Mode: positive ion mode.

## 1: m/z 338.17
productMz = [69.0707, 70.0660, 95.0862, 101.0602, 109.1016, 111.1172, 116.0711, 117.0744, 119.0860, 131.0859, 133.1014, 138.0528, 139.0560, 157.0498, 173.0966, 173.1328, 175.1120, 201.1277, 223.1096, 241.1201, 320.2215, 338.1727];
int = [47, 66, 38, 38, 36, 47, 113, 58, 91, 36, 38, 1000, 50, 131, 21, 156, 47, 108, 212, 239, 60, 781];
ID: Low-mass fragments fit 119.0860 C9H11+, 116.0711 C5H10NO2+, 70.0660 C4H8N+. No confident formula. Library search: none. Observed at 1859 s.

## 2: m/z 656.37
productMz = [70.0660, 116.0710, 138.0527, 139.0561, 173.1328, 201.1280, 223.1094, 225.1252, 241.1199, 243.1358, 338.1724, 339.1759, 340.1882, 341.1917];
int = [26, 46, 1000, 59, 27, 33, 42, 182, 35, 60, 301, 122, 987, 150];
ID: No confident formula. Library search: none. Observed at 1823 s.

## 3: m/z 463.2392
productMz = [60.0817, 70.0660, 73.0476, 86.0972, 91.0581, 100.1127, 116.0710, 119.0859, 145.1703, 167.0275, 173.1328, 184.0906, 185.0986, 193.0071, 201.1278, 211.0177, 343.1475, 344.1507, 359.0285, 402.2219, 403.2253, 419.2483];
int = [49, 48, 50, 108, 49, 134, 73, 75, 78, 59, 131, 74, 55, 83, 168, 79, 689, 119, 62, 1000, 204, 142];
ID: Low-mass fragments fit 145.1703 C8H21N2+, 119.0859 C9H11+, 116.0710 C5H10NO2+, 100.1127 C6H14N+, 86.0972 C5H12N+. No confident formula. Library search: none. Observed at 1847 s.

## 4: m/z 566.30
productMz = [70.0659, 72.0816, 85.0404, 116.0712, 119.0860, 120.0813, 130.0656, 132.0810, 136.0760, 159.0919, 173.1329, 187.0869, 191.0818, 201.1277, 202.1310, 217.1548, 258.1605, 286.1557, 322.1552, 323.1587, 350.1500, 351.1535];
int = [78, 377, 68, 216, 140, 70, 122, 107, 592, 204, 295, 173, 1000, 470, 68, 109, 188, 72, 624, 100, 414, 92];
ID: Low-mass fragments fit 159.0919 C10H11N2+, 130.0656 C9H8N+, 119.0860 C9H11+, 116.0712 C5H10NO2+, 72.0816 C4H10N+. No confident formula. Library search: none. Observed at 1852 s.

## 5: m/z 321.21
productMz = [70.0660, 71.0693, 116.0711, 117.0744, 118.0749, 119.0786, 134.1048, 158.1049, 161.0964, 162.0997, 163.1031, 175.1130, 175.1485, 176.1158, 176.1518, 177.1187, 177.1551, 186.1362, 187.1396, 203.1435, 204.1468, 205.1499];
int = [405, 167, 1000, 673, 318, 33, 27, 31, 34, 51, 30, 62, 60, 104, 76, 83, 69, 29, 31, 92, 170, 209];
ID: Low-mass fragments fit 116.0711 C5H10NO2+, 70.0660 C4H8N+. No confident formula. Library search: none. Observed at 1819 s.

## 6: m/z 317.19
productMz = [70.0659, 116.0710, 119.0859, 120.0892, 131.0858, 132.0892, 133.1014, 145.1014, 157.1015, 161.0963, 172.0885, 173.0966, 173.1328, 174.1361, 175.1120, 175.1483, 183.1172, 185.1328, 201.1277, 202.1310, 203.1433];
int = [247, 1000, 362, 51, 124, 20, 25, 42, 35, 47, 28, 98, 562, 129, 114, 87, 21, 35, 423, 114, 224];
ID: Low-mass fragments fit 131.0858 C10H11+, 119.0859 C9H11+, 116.0710 C5H10NO2+, 70.0659 C4H8N+. No confident formula. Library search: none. Observed at 1817 s.

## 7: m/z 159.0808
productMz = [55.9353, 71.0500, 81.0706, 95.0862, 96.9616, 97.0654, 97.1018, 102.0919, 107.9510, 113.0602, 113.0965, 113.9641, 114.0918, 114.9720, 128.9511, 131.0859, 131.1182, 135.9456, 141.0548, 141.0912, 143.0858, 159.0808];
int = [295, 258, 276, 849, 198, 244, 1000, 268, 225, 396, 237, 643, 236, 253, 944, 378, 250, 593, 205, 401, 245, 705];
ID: Low-mass fragments fit 131.0859 C10H11+, 97.1018 C7H13+, 95.0862 C7H11+, 81.0706 C6H9+, 71.0500 C4H7O+. No confident formula. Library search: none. Observed at 1840 s.

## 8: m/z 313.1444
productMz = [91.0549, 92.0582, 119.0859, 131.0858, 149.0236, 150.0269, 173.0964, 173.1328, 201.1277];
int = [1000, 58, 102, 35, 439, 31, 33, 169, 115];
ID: Low-mass fragments fit 119.0859 C9H11+, 91.0549 C7H7+. No confident formula. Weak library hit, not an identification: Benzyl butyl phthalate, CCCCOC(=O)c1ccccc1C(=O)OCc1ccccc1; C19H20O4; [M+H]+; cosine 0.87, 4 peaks. Observed at 1829 s.

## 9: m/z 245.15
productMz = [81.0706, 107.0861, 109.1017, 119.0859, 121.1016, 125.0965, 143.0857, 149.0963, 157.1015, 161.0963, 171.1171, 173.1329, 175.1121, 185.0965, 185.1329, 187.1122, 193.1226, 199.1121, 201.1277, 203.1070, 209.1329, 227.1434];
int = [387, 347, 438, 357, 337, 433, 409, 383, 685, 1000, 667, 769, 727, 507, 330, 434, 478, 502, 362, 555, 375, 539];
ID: Low-mass fragments fit 125.0965 C8H13O+, 119.0859 C9H11+, 109.1017 C8H13+, 107.0861 C8H11+, 81.0706 C6H9+. No confident formula. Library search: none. Observed at 1860 s.

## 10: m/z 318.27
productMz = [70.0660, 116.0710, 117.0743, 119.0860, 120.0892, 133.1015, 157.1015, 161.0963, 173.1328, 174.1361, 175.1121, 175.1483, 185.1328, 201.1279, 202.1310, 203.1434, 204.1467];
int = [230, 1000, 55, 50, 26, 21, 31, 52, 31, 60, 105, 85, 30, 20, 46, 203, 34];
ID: Low-mass fragments fit 116.0710 C5H10NO2+, 70.0660 C4H8N+. No confident formula. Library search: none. Observed at 1849 s.

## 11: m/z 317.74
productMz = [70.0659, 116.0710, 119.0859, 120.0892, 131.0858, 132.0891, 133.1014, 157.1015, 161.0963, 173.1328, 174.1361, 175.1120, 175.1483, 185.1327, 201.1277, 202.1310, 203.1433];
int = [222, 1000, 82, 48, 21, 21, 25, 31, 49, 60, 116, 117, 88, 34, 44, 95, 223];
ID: Low-mass fragments fit 116.0710 C5H10NO2+, 70.0659 C4H8N+. No confident formula. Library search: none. Observed at 1805 s.

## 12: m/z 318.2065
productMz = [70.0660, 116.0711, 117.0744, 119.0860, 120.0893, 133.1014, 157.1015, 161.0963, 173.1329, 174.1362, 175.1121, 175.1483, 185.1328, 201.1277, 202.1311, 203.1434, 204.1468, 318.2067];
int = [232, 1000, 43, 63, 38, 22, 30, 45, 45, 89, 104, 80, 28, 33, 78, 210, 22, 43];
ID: Low-mass fragments fit 119.0860 C9H11+, 116.0711 C5H10NO2+, 70.0660 C4H8N+. No confident formula. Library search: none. Observed at 1865 s.

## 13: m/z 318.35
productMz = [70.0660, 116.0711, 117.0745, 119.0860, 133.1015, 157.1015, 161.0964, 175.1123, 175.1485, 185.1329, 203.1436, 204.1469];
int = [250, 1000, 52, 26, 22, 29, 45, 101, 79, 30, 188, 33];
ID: Low-mass fragments fit 116.0711 C5H10NO2+, 70.0660 C4H8N+. No confident formula. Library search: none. Observed at 1820 s.

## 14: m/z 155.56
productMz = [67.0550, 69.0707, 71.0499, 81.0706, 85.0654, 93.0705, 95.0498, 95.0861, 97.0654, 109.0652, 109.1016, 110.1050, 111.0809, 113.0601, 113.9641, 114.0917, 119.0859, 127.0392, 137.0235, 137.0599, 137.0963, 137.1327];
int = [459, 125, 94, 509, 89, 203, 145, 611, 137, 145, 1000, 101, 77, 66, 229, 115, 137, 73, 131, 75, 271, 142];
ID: No confident formula. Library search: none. Observed at 1830 s.

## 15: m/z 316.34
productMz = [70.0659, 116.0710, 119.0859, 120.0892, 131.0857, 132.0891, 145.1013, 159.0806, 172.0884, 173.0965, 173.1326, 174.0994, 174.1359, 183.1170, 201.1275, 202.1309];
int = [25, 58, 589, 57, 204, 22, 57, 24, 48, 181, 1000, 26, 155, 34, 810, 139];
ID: Low-mass fragments fit 116.0710 C5H10NO2+. No confident formula. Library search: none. Observed at 1858 s.

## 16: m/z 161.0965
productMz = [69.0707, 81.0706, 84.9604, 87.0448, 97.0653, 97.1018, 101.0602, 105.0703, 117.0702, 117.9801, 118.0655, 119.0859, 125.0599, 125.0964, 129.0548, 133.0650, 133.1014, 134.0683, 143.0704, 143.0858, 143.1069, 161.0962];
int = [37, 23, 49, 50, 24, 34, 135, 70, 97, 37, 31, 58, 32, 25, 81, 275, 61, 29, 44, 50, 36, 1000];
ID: Low-mass fragments fit 143.0858 C11H11+, 133.1014 C10H13+, 119.0859 C9H11+, 117.0702 C9H9+, 105.0703 C8H9+. No confident formula. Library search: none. Observed at 1821 s.

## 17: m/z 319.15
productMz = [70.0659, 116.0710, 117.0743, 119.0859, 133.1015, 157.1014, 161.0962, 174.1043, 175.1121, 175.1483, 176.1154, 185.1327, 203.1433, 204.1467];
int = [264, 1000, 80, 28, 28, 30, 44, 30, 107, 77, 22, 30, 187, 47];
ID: Low-mass fragments fit 116.0710 C5H10NO2+, 70.0659 C4H8N+. No confident formula. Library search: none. Observed at 1816 s.

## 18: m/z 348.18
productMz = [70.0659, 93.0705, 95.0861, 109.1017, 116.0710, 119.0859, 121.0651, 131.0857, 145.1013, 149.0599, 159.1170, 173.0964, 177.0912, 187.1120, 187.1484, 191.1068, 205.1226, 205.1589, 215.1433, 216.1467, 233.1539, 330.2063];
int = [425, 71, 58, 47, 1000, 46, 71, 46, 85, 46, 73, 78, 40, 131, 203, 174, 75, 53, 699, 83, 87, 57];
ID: Low-mass fragments fit 159.1170 C12H15+, 145.1013 C11H13+, 116.0710 C5H10NO2+, 93.0705 C7H9+, 70.0659 C4H8N+. No confident formula. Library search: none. Observed at 1802 s.

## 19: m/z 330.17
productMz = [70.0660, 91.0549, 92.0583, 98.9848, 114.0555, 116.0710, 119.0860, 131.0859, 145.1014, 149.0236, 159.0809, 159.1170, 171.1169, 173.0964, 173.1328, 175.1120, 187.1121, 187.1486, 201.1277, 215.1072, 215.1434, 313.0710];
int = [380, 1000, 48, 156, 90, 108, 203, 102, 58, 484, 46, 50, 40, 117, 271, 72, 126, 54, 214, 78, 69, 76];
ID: Low-mass fragments fit 131.0859 C10H11+, 119.0860 C9H11+, 116.0710 C5H10NO2+, 91.0549 C7H7+, 70.0660 C4H8N+. No confident formula. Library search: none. Observed at 1865 s.

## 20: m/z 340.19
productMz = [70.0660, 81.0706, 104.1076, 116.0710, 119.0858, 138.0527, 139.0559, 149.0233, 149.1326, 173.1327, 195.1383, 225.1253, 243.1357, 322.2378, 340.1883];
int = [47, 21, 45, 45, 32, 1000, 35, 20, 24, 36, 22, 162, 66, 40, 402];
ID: No confident formula. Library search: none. Observed at 1812 s.

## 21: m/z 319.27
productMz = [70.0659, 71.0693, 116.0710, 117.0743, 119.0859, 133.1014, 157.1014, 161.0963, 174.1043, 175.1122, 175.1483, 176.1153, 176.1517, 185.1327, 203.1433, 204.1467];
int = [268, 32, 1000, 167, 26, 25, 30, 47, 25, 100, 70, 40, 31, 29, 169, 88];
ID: Low-mass fragments fit 116.0710 C5H10NO2+, 70.0659 C4H8N+. No confident formula. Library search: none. Observed at 1816 s.

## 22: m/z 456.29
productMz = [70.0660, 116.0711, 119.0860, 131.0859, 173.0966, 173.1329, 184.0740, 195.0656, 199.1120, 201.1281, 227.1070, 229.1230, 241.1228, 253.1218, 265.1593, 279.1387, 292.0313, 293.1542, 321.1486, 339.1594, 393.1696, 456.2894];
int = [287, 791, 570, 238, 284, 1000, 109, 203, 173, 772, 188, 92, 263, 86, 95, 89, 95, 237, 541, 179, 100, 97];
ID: Low-mass fragments fit 131.0859 C10H11+, 119.0860 C9H11+, 116.0711 C5H10NO2+, 70.0660 C4H8N+. No confident formula. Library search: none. Observed at 1805 s.

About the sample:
Organism or sample type: Aspergillus aculeatus
MS platform: Q Exactive
Study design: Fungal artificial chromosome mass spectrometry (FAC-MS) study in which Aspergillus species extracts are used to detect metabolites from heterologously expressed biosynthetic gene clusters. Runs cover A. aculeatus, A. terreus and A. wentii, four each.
Data set: FAC-MS A terreus
